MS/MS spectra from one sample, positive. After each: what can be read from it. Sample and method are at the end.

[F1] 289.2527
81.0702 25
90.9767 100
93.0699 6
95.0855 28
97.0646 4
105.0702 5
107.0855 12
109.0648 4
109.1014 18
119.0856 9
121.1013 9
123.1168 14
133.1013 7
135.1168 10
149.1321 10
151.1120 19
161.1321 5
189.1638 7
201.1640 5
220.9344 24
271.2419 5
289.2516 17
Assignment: Assigned ions: 151.1120 C10H15O+, 109.1014 C8H13+, 95.0855 C7H11+, 81.0702 C6H9+. Ion formula C20H33O+; adduct and structure open. Confidence 1.00. Retention time: 6.5 min.

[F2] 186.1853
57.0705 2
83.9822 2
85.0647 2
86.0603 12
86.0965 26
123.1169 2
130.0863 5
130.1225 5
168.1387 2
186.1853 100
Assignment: Likely formula C11H23NO ([M+H]+, ion C11H24NO+). Confidence 0.85. Retention time: 0.3 min.
Chance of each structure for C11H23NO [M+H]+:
- 1-ethyl-2,2,6,6-tetramethylpiperidin-4-ol, CCN1C(C)(C)CC(O)CC1(C)C, p=46%
- something else, p=54%

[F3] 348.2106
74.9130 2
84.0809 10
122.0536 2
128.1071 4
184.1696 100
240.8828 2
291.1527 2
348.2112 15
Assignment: Likely formula C19H29N3OS ([M+H]+, ion C19H30N3OS+). This scan alone may not settle the call. Confidence 0.75. Retention time: 3.3 min.

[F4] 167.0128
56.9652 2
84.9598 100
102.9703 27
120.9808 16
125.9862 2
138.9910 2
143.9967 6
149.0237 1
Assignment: Reads as inorganic or metal-containing ion. Confidence 0.80. Retention time: 4.7 min.

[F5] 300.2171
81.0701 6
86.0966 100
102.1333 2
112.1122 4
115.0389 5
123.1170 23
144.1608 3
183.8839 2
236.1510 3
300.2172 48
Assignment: Likely formula C16H29NO4 ([M+H]+, ion C16H30NO4+). Confidence 0.81. Retention time: 2.4 min.
Chance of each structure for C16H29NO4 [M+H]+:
- CCN1C(C)(C)CC(OC(=O)CCC(=O)OC)CC1(C)C, p=31%
- CCN1C(C)(C)CC(OC(=O)CCCC(=O)O)CC1(C)C (in silico), p=10%
- something else, p=59%

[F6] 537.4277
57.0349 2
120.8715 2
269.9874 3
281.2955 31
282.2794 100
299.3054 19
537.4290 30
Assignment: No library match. Tentative formulas, best first: C31H57N2O5+ (81% of fragment height). Retention time: 8.9 min.

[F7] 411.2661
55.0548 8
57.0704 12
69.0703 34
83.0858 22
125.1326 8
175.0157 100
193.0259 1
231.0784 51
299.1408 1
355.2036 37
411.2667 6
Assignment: Ion formula probably C25H40KO2+. This ion alone may not settle the call. Confidence 0.62. Retention time: 8.8 min.

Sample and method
Source given for the study: environmental samples
Instrument: Q Exactive
Method: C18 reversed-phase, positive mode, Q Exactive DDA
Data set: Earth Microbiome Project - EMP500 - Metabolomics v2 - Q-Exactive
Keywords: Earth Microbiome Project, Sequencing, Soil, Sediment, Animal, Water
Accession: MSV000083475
